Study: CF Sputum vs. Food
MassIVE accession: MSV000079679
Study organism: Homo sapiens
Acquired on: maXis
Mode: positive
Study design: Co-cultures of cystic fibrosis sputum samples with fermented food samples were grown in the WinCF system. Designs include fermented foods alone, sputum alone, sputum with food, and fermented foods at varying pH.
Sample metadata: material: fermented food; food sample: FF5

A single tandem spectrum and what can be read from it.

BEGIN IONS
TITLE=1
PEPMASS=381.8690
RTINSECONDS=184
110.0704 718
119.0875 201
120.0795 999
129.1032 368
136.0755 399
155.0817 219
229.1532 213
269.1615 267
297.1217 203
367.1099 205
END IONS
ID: Low-mass fragments fit 155.0817 C7H11N2O2+, 129.1032 C6H13N2O+.
